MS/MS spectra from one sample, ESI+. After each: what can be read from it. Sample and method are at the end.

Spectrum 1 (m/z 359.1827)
81.0705,"3.6" = C6H9+
105.0701,"3.5" = C8H9+
107.0857,"4.1" = C8H11+
133.1013,"4.1" = C10H13+
135.1167,"3.5" = C10H15+
145.1009,"5.2" = C11H13+
147.1168,"5.0" = C11H15+
159.1176,"3.8" = C12H15+
199.1481,"5.2" = C15H19+
241.1941,"3.4"
299.2355,"3.7"
341.1727,"12.6" = C19H26NaO4+ (loss of H2O)
341.2470,"20.3"
359.1826,"100.0" = C19H28NaO5+ (precursor)
What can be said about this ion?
Likely formula C19H28O5 ([M+Na]+, ion C19H28NaO5+). Confidence 0.77. It comes off at 297 s.

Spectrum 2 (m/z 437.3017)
69.0705,"6.2" = C5H9+
84.0813,"10.7" = C5H10N+
97.1015,"17.7" = C7H13+
107.0858,"8.8" = C8H11+
125.0962,"14.1" = C8H13O+
138.1276,"7.1" = C9H16N+
159.1164,"7.2" = C12H15+
204.1747,"100.0" = C14H22N+
267.2068,"74.2" = C15H27N2O2+
276.1957,"49.2" = C17H26NO2+
321.2173,"8.1" = C18H29N2O3+
339.2267,"22.5"
419.2912,"12.0" = C24H39N2O4+ (loss of H2O)
437.3009,"49.8" = C24H41N2O5+ (precursor)
Annotation?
Best ion formula, uncertain: C24H41N2O5+. Confidence 0.64. It comes off at 297 s.

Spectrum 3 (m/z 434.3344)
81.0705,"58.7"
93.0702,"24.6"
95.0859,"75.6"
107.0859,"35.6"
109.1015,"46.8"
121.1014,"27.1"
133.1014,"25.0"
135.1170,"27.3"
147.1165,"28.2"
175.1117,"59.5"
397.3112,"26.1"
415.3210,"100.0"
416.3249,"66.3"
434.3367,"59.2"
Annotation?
The ion is C27H45O4+. What was isolated is the M+1 isotope of that ion. Confidence 0.97. It comes off at 300 s.

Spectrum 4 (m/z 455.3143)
81.0705,"14.1" = C6H9+
95.0858,"9.5" = C7H11+
107.0857,"10.7" = C8H11+
109.1015,"13.8" = C8H13+
121.1012,"12.8" = C9H13+
133.1013,"10.1" = C10H13+
135.1166,"8.3" = C10H15+
147.1166,"9.5" = C11H15+
149.1322,"8.1" = C11H17+
159.1166,"7.8" = C12H15+
185.1320,"7.8" = C14H17+
187.1474,"7.8" = C14H19+
437.3029,"14.8"
455.3167,"100.0" = C29H43O4+ (precursor)
Identity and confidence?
Best ion formula, uncertain: C29H43O4+. A better scan would help confirm this. Confidence 0.84. It comes off at 300 s.

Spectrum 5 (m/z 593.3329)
124.0758,"3.9"
136.1121,"37.5" = C9H14N+
140.0683,"2.7"
168.0651,"5.8" = C8H10NO3+
180.1019,"100.0" = C10H14NO2+
181.1050,"5.1"
259.1805,"18.1" = C16H23N2O+
299.1751,"20.1" = C18H23N2O2+
300.1809,"5.5"
301.1536,"4.3"
303.1693,"3.0"
347.1600,"31.0" = C18H23N2O5+
424.2566,"4.1"
468.2487,"2.9"
What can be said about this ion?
Tentatively Urobilinogen, CCC1=C(C)C(Cc2[nH]c(Cc3[nH]c(CC4NC(=O)C(C)=C4CC)c(C)c3CCC(=O)O)c(CCC(=O)O)c2C)NC1=O (C33H44N4O6, [M+H]+). Confidence 0.61. It comes off at 301 s.
Ranked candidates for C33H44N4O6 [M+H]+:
- Urobilinogen, CCC1=C(C)C(Cc2[nH]c(Cc3[nH]c(CC4NC(=O)C(C)=C4CC)c(C)c3CCC(=O)O)c(CCC(=O)O)c2C)NC1=O (0.61)
- CCC1=C(C)C(Cc2[nH]c(Cc3[nH]c(CC4NC(=O)C(CC)=C4C)c(C)c3CCC(=O)O)c(CCC(=O)O)c2C)NC1=O (0.08)
- other (0.31)

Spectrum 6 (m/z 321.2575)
69.0707,"25.5" = C5H9+
81.0703,"18.0" = C6H9+
95.0859,"10.8" = C7H11+
103.0397,"13.5"
107.0496,"10.7"
121.0652,"21.9"
131.0856,"9.0" = C10H11+
149.0959,"13.3"
157.1023,"9.2" = C12H13+
159.1166,"12.1" = C12H15+
179.1434,"9.6"
199.1490,"8.3" = C15H19+
209.0813,"12.5"
321.2568,"100.0" = C24H33+ (precursor)
Annotation?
Best ion formula, uncertain: C24H33+. A better scan would help confirm this. Confidence 0.85. It comes off at 301 s.
Ranked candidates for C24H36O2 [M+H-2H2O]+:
- CC12CCC(O)CC1=CC(O)C1C2CCC2(C)C(C3=CCCC3)CCC12 (0.26)
- CC#CC(C)(O)C1CCC2C3CC=C4CC(O)CCC4(C)C3CCC21C (0.05)
- CC12CCC(C3=CCCC3)CC1=CC(O)C1C2CCC2(C)C(O)CCC12 (0.05)
- C=CCC1(O)CC2C3CC=C4CC(O)CCC4(C)C3CCC2(C)C1=CC (0.03)
- other (0.61)

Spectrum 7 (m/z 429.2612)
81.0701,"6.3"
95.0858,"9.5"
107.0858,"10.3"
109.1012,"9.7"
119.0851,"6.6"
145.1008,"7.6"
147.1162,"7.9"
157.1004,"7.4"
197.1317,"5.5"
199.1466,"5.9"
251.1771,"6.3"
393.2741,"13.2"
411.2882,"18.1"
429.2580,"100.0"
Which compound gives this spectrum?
Low-mass fragments fit 109.1012 C8H13+, 107.0858 C8H11+, 95.0858 C7H11+, 81.0701 C6H9+. Formula: undetermined. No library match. It comes off at 302 s.

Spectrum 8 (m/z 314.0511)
119.0859,"9.1" = C9H11+
133.1013,"6.5" = C10H13+
157.1015,"6.5" = C12H13+
171.1163,"4.2" = C13H15+
190.0867,"5.8" = C11H12NO2+
193.0318,"11.6" = C10H9O2S+
210.0578,"3.7" = C10H12NO2S+
222.0582,"6.8" = C11H12NO2S+ (loss of C2H4O2S)
235.0640,"3.1"
236.0925,"4.0" = C12H14NO4+ (loss of CH2S2)
268.0444,"9.7"
281.0714,"4.1" = C13H15NO4S+•
286.0571,"6.8" = C12H16NO3S2+ (loss of CO)
314.0513,"100.0" = C13H16NO4S2+ (precursor)
Identity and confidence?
Best ion formula, uncertain: C13H16NO4S2+. A better scan would help confirm this. Confidence 0.69. It comes off at 302 s.
Ranked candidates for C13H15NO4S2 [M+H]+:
- Rentiapril, O=C(O)C1CSC(c2ccccc2O)N1C(=O)CCS (0.18)
- other (0.82)

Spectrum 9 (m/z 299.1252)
85.0652,"2.9" = C5H9O+
121.1013,"2.9" = C9H13+
135.1169,"4.0" = C10H15+
145.1011,"4.3" = C11H13+
147.1165,"4.0" = C11H15+
159.1169,"4.0" = C12H15+
161.1326,"4.5" = C12H17+
173.1315,"4.1"
187.1483,"2.8" = C14H19+
199.1481,"2.8"
225.1639,"3.0"
253.1951,"3.8"
281.2261,"12.8"
299.1252,"100.0" = C16H20NaO4+ (precursor)
Which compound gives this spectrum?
Likely formula C16H20O4 ([M+Na]+, ion C16H20NaO4+). Confidence 0.77. It comes off at 303 s.

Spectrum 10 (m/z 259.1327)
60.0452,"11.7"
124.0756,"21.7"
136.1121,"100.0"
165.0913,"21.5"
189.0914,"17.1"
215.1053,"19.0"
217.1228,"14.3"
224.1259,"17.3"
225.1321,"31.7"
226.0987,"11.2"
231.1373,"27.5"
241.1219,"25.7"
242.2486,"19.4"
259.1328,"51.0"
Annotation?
Best ion formula, uncertain: C16H19O3+. Some main peaks are unassigned, so the spectrum may be mixed. It comes off at 303 s.

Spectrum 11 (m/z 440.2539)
95.0859,"2.6"
104.1071,"2.5"
122.0966,"5.4" = C8H12N+
136.1120,"31.2" = C9H14N+
149.0961,"3.7"
152.0705,"12.4" = C8H10NO2+
194.0811,"18.9" = C10H12NO3+
227.1553,"5.4" = C15H19N2+
259.1797,"2.9"
269.1641,"11.1"
287.1751,"58.3" = C17H23N2O2+
288.1787,"4.4"
315.1700,"100.0" = C18H23N2O3+
316.1732,"8.4"
Identity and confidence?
Best ion formula, uncertain: C25H34N3O4+. This ion alone may not settle the call. Confidence 0.61. It comes off at 303 s.

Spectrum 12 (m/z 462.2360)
69.0704,"5.8" = C5H9+
75.0267,"7.2"
95.0859,"11.5" = C7H11+
107.0854,"5.7" = C8H11+
121.1012,"5.3" = C9H13+
146.0577,"12.5" = C7H9NNaO+
149.0963,"6.4" = C10H13O+
161.1320,"7.8" = C12H17+
216.0628,"16.0" = C10H11NNaO3+
269.1623,"35.3" = C15H22N2NaO+
281.1617,"6.8" = C15H23NO4+•
309.1561,"10.7"
337.1524,"29.8" = C18H22N2NaO3+
462.2361,"100.0" = C25H33N3NaO4+ (precursor)
Best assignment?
Best ion formula, uncertain: C25H33N3NaO4+. This ion alone may not settle the call. Confidence 0.62. It comes off at 305 s.

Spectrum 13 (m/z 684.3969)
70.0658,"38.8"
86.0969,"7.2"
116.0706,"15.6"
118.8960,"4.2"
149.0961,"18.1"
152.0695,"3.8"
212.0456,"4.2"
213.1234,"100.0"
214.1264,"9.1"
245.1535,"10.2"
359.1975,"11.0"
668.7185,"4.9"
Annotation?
Low-mass fragments fit 149.0961 C10H13O+, 116.0706 C5H10NO2+, 86.0969 C5H12N+. Formula: undetermined. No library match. It comes off at 305 s.

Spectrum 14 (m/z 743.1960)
91.0549,"2.2"
119.0494,"10.0" = C8H7O+
137.0601,"2.8"
147.0440,"100.0" = C9H7O2+
148.0471,"2.6"
221.0806,"9.2" = C12H13O4+
299.9881,"1.0"
315.0858,"4.0"
341.0656,"2.3"
429.9565,"1.1"
462.0937,"13.6" = C25H18O9+•
463.0975,"1.7"
646.8788,"1.2"
714.7177,"1.1"
What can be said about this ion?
Best ion formula, uncertain: C39H35O15+. Confidence 0.58. It comes off at 306 s.

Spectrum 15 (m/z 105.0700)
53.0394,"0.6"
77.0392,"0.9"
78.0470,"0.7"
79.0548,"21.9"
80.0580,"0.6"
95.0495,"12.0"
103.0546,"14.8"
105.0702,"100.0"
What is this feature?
The ion is C8H9+. It comes off at 308 s.

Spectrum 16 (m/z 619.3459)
148.0732,"21.6" = C7H11NNaO+
184.0733,"2.8"
202.0837,"85.5" = C10H13NNaO2+
203.0872,"4.1"
315.1675,"100.0"
316.1705,"7.1"
327.1676,"22.7"
328.1703,"1.7"
619.3466,"2.3" = C33H48N4NaO6+ (precursor)
Annotation?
[M+Na]+ of C33H48N4O6, probably Stercobilinogen, CCC1C(=O)NC(Cc2[nH]c(Cc3[nH]c(CC4NC(=O)C(C)C4CC)c(C)c3CCC(=O)O)c(CCC(=O)O)c2C)C1C. Confidence 0.77. It comes off at 308 s.
Ranked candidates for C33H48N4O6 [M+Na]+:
- Stercobilinogen, CCC1C(=O)NC(Cc2[nH]c(Cc3[nH]c(CC4NC(=O)C(C)C4CC)c(C)c3CCC(=O)O)c(CCC(=O)O)c2C)C1C (0.77)
- other (0.23)

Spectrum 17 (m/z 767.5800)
81.0704,"33.7" = C6H9+
95.0858,"8.3" = C7H11+
109.1017,"8.0" = C8H13+
121.1007,"7.1" = C9H13+
135.1169,"14.3" = C10H15+
147.1165,"9.0" = C11H15+
149.1324,"8.1" = C11H17+
161.1329,"28.4" = C12H17+
175.1487,"6.5" = C13H19+
195.1373,"8.7" = C12H19O2+
215.1792,"8.2" = C16H23+
247.1695,"11.1" = C16H23O2+
357.2787,"100.0" = C24H37O2+
358.2809,"12.6"
Annotation?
Tentatively CC(CCC(=O)OC1CCC2(C)C(CCC3C2CC(O)C2(C)C(C(C)CCC(=O)O)CCC32)C1)C1CCC2C3CCC4CC(O)CCC4(C)C3CC(O)C12C or a related isomer (C48H78O7, [M+H]+). Confidence 0.51. It comes off at 309 s.

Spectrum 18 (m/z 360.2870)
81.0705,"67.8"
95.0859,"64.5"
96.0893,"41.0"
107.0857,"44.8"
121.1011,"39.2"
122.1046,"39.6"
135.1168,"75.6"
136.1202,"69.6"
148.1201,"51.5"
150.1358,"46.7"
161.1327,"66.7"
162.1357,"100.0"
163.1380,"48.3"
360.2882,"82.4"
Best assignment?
Low-mass fragments fit 135.1168 C10H15+, 121.1011 C9H13+, 107.0857 C8H11+, 95.0859 C7H11+, 81.0705 C6H9+. Formula: undetermined. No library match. It comes off at 310 s.

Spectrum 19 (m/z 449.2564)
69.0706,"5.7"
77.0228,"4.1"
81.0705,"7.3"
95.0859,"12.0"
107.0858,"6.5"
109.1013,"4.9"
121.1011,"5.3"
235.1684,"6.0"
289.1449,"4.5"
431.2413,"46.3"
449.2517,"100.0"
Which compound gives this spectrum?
Low-mass fragments fit 121.1011 C9H13+, 109.1013 C8H13+, 107.0858 C8H11+, 95.0859 C7H11+, 81.0705 C6H9+. Formula: undetermined. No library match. It comes off at 310 s.

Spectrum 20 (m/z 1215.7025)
148.0732,"19.4" = C7H11NNaO+
184.0732,"1.9"
202.0837,"81.7"
203.0874,"3.1"
283.1777,"1.2"
315.1676,"100.0"
316.1710,"5.7"
327.1675,"22.1"
328.1716,"1.3"
619.3461,"10.7"
620.3453,"1.2"
Identity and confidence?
Best ion formula, uncertain: C66H96N8NaO12+. Confidence 0.88. It comes off at 310 s.
Ranked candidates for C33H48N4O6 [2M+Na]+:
- Stercobilinogen, CCC1C(=O)NC(Cc2[nH]c(Cc3[nH]c(CC4NC(=O)C(C)C4CC)c(C)c3CCC(=O)O)c(CCC(=O)O)c2C)C1C (0.30)
- other (0.70)

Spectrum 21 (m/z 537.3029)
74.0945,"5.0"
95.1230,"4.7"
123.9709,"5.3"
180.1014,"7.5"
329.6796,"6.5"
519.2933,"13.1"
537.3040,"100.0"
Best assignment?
Best ion formula, uncertain: C27H46NaO9+. A better scan would help confirm this. It comes off at 312 s.

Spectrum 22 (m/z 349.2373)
81.0706,"6.0" = C6H9+
93.0702,"7.7" = C7H9+
107.0858,"12.2" = C8H11+
109.1018,"14.1" = C8H13+
203.1065,"10.1" = C13H15O2+
224.0595,"7.5"
271.2043,"7.3"
285.1867,"17.7"
286.1884,"10.2"
289.2156,"11.3"
331.2266,"81.6" = C21H31O3+ (loss of H2O)
331.2624,"6.7"
332.2304,"8.0"
349.2372,"100.0" = C21H33O4+ (precursor)
Which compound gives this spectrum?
Likely formula C21H32O4 ([M+H]+, ion C21H33O4+). Class: Prenol lipids. Confidence 0.89. It comes off at 312 s.
Ranked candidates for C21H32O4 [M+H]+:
- Alfadolone, CC12CC(=O)C3C(CCC4CC(O)CCC43C)C1CCC2C(=O)CO (0.37)
- CC(=O)C1(O)CCC2C3CCC4CC(O)CCC4(C)C3C(=O)CC21C (0.06)
- other (0.57)

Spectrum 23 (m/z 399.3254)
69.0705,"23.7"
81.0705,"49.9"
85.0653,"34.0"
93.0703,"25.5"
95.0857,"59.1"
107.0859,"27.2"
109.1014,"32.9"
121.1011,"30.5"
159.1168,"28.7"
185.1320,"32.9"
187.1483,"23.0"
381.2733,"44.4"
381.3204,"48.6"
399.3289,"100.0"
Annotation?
Low-mass fragments fit 159.1168 C12H15+, 121.1011 C9H13+, 109.1014 C8H13+, 107.0859 C8H11+, 95.0857 C7H11+, 93.0703 C7H9+, 85.0653 C5H9O+, 81.0705 C6H9+. Formula: undetermined. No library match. It comes off at 313 s.

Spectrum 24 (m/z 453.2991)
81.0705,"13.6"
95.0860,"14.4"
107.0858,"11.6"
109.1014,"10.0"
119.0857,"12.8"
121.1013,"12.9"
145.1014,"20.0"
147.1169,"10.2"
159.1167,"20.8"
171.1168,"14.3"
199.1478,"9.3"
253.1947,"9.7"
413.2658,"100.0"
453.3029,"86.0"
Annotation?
Low-mass fragments fit 171.1168 C13H15+, 159.1167 C12H15+, 147.1169 C11H15+, 145.1014 C11H13+, 121.1013 C9H13+, 119.0857 C9H11+, 109.1014 C8H13+, 107.0858 C8H11+, 95.0860 C7H11+, 81.0705 C6H9+. Formula: undetermined. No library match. It comes off at 313 s.

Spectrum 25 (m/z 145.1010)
67.0549,"0.9"
84.9603,"2.2"
91.0549,"4.9" = C7H7+ (loss of C4H6)
97.0082,"3.1"
103.0546,"2.1" = C8H7+ (loss of C3H6)
105.0703,"12.3" = C8H9+ (loss of C3H4)
115.0545,"2.1" = C9H7+ (loss of C2H6)
117.0701,"19.8" = C9H9+ (loss of C2H4)
121.9665,"6.7"
122.0195,"34.0"
129.0705,"9.5" = C10H9+ (loss of CH4)
130.0782,"7.8" = C10H10+•
143.0855,"3.6"
145.1012,"100.0" = C11H13+ (precursor)
Annotation?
The ion is C11H13+. Confidence 1.00. It comes off at 315 s.
Ranked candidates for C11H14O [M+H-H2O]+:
- 4-methyl-1,2,3,4-tetrahydronaphthalen-1-ol, CC1CCC(O)c2ccccc21 (0.04)
- 1-methyl-3,4-dihydro-2H-naphthalen-1-ol, CC1(O)CCCc2ccccc21 (0.04)
- 2,2-dimethyl-1,3-dihydroinden-1-ol, CC1(C)Cc2ccccc2C1O (0.03)
- other (0.89)

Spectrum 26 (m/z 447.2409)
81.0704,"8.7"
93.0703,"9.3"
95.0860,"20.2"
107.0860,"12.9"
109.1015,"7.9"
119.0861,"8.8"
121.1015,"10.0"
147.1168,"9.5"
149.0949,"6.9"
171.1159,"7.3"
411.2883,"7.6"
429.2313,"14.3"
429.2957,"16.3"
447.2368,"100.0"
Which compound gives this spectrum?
Mass differences fit H2O to 429.2313. Low-mass fragments fit 147.1168 C11H15+, 121.1015 C9H13+, 119.0861 C9H11+, 109.1015 C8H13+, 107.0860 C8H11+, 95.0860 C7H11+, 93.0703 C7H9+, 81.0704 C6H9+. Formula: undetermined. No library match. It comes off at 316 s.

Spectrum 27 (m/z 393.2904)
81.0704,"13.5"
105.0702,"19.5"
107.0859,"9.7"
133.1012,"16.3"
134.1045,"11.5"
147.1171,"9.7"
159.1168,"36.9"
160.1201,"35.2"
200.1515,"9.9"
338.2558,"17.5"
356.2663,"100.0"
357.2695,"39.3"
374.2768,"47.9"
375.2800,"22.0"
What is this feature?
Best ion formula, uncertain: C24H39O4+. What was isolated is the M+2 isotope of that ion. It comes off at 316 s.

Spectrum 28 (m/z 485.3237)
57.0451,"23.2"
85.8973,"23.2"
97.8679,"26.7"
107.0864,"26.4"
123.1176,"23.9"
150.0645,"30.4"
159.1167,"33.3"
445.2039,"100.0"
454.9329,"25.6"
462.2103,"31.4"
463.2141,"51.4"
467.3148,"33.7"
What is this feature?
Mass differences fit H2O to 467.3148. Low-mass fragments fit 159.1167 C12H15+, 57.0451 C2H5N2+. Formula: undetermined. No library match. It comes off at 318 s.

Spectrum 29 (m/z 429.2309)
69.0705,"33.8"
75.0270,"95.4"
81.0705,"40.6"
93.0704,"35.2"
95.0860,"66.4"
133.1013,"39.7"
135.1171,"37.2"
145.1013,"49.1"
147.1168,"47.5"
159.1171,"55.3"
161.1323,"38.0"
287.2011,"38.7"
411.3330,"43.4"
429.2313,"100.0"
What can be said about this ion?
Low-mass fragments fit 161.1323 C12H17+, 159.1171 C12H15+, 147.1168 C11H15+, 145.1013 C11H13+, 135.1171 C10H15+, 133.1013 C10H13+, 95.0860 C7H11+, 93.0704 C7H9+, 81.0705 C6H9+. Formula: undetermined. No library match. It comes off at 318 s.

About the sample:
Sample origin: Rattus norvegicus
Instrument: Q Exactive
Strain: Sprague Dawley
Method: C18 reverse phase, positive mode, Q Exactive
Treatment: prebiotic diet (GOS and polydextrose)
Sleep: sleep deprivation
Material: feces
Latitude and longitude as deposited: 42.06 N, 87.67 W
Extract: methanol-water methanol-water (1:1)
Time: time point 3
Dataset: ONR Primary - Stool and Plasma
